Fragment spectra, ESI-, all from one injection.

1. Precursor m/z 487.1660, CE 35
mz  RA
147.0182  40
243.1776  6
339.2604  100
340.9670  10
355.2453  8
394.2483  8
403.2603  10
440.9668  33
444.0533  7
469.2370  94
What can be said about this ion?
Ion formula probably C18H31O15-. This scan alone may not settle the call. Some main peaks are unassigned, so the spectrum may be mixed. It comes off at 21.5 min.

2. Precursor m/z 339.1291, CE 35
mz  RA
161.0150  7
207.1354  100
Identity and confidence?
Ion formula probably C13H23O10-. This scan alone may not settle the call. Some main peaks are unassigned, so the spectrum may be mixed. It comes off at 21.8 min.

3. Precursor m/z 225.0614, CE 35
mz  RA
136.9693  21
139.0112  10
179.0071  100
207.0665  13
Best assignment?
Ion formula C7H13O8-; adduct and structure open. This scan alone may not settle the call. Some main peaks are unassigned, so the spectrum may be mixed. It comes off at 21.3 min.

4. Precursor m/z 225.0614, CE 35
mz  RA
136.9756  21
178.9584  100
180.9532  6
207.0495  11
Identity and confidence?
Ion formula C7H13O8-; adduct and structure open. This scan alone may not settle the call. Some main peaks are unassigned, so the spectrum may be mixed. It comes off at 22.0 min.

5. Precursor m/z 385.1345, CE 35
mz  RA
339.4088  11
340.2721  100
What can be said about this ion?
Ion formula probably C14H25O12-. This ion alone may not settle the call. Some main peaks are unassigned, so the spectrum may be mixed. It comes off at 21.7 min.

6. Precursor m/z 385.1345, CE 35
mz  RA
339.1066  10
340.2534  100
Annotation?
Ion formula probably C14H25O12-. This ion alone may not settle the call. Some main peaks are unassigned, so the spectrum may be mixed. It comes off at 21.7 min.

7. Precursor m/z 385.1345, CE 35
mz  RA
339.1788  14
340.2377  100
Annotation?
Ion formula probably C14H25O12-. This ion alone may not settle the call. Some main peaks are unassigned, so the spectrum may be mixed. It comes off at 21.6 min.

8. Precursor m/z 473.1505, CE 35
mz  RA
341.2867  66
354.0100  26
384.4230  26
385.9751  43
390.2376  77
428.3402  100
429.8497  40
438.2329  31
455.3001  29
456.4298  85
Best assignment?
Ion formula probably C17H29O15-. Some main peaks are unassigned, so the spectrum may be mixed. It comes off at 21.4 min.

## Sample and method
Listed for the study as a whole: Petroselinum crispum, blank sample
MS platform: LTQ-FT (Thermo Fisher Scientific)
Run details: cultivar: Paramount; organism: Petroselinum crispum; tissue: shoot; treatment: cultivation shelf grown, 34S labeled
Dataset: LC-MS analysis of parsley
Repository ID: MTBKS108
